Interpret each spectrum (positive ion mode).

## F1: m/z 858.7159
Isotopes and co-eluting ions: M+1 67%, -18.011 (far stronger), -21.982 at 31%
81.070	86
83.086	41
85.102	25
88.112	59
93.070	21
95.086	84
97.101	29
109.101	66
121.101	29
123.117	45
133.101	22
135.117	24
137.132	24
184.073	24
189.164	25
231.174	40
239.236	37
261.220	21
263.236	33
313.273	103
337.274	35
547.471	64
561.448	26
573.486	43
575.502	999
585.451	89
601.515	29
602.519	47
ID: Best ion formula, uncertain: C53H96NO7+. Observed at 15.1 min. Energy setting: 25.
Peaks: 81.070 C6H9+; 83.086 C6H11+; 95.086 C7H11+; 109.101 C8H13+; 123.117 C9H15+; 547.471 C35H63O4+; 575.502 C37H67O4+; 585.451 C37H61O5+

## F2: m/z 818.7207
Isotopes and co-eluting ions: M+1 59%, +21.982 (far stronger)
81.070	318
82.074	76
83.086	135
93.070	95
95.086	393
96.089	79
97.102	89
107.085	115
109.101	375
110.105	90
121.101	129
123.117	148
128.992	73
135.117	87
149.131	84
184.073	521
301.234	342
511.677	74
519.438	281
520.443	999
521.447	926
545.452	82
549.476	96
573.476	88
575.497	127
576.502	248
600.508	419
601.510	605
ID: Fragments with one fitting formula: 135.117 C10H15+, 123.117 C9H15+, 121.101 C9H13+, 109.101 C8H13+, 107.085 C8H11+, 97.102 C7H13+, 95.086 C7H11+, 93.070 C7H9+, 83.086 C6H11+, 81.070 C6H9+. No confident formula. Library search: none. Observed at 15.1 min. Energy setting: 25.

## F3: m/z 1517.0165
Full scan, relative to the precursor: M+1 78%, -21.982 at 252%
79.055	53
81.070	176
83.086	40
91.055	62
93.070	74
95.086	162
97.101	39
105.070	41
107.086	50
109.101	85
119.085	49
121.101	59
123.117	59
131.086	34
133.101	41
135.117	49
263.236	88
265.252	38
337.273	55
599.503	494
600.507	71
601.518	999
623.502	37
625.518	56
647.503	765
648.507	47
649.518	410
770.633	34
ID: Best ion formula, uncertain: C85H148NO17P2+. Much of the strong signal is not assigned to this ion. Observed at 15.2 min. Energy setting: 25.

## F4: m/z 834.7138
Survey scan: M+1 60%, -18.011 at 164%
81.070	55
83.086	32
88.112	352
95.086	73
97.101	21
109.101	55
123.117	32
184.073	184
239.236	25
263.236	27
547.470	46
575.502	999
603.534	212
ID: Fragments with one fitting formula: 109.101 C8H13+, 95.086 C7H11+, 88.112 C5H14N+, 81.070 C6H9+. No confident formula. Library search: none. Observed at 15.2 min. Energy setting: 25.

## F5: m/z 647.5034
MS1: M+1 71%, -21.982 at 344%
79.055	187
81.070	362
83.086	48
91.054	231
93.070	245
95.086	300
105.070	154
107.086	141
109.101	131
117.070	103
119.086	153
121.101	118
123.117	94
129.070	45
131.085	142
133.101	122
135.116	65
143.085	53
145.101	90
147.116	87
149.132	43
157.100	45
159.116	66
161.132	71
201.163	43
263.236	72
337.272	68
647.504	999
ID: C43H67O4+; most likely C43H68O5 as [M+H-H2O]+. No structure assigned. Observed at 15.2 min. Energy setting: 25.
Peaks: 79.055 C6H7+; 81.070 C6H9+; 83.086 C6H11+; 91.054 C7H7+; 93.070 C7H9+; 95.086 C7H11+; 105.070 C8H9+; 107.086 C8H11+; 109.101 C8H13+; 117.070 C9H9+; 119.086 C9H11+; 121.101 C9H13+; 123.117 C9H15+; 129.070 C10H9+; 131.085 C10H11+; 133.101 C10H13+; 135.116 C10H15+; 143.085 C11H11+; 145.101 C11H13+; 147.116 C11H15+; 149.132 C11H17+; 157.100 C12H13+; 159.116 C12H15+; 161.132 C12H17+; 201.163 C15H21+; 263.236 C18H31O+; 647.504 precursor

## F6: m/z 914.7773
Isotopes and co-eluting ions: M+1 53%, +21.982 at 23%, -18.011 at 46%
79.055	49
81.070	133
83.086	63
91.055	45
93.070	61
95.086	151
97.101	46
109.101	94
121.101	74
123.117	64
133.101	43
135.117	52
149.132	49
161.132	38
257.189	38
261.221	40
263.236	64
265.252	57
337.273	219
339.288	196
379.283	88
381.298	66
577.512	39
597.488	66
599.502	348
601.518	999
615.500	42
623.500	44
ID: C57H104NO7+; most likely C57H100O7 as [M+NH4]+. No structure assigned. Observed at 15.2 min. Energy setting: 25.
Peaks: 79.055 C6H7+; 81.070 C6H9+; 83.086 C6H11+; 91.055 C7H7+; 93.070 C7H9+; 95.086 C7H11+; 97.101 C7H13+; 109.101 C8H13+; 121.101 C9H13+; 123.117 C9H15+; 133.101 C10H13+; 135.117 C10H15+; 149.132 C11H17+; 261.221 C18H29O+; 263.236 C18H31O+; 265.252 C18H33O+; 379.283 C23H39O4+; 597.488 C39H65O4+; 599.502 C39H67O4+; 601.518 C39H69O4+; 615.500 C39H67O5+

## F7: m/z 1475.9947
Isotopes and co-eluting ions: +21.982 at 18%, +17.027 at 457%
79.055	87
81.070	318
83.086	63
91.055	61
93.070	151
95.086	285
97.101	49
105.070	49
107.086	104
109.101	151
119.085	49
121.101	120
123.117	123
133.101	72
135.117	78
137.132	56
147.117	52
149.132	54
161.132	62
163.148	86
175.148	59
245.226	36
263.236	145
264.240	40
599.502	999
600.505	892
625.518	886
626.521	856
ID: Best ion formula, uncertain: C83H145O17P2+. Much of the strong signal is not assigned to this ion. Observed at 15.2 min. Energy setting: 25.

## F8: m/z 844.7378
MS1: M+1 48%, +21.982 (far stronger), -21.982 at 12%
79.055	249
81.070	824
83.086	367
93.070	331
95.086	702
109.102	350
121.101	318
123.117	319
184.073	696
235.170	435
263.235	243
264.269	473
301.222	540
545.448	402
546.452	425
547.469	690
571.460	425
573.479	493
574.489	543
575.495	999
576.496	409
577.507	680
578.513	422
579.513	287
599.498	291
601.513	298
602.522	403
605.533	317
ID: Fragments with one fitting formula: 123.117 C9H15+, 121.101 C9H13+, 109.102 C8H13+, 95.086 C7H11+, 93.070 C7H9+, 83.086 C6H11+, 81.070 C6H9+, 79.055 C6H7+. No confident formula. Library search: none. Observed at 15.2 min. Energy setting: 25.

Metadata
Mass spectrometer: Thermo Q Exactive Plus Orbitrap
Run details: method: positive mode, reversed phase C18; run type: pooled QC; material: Liver; chromatography: Reversed phase; ACQUITY UPLC CSH C18 (100 x 2.1mm,1.7um)
Study: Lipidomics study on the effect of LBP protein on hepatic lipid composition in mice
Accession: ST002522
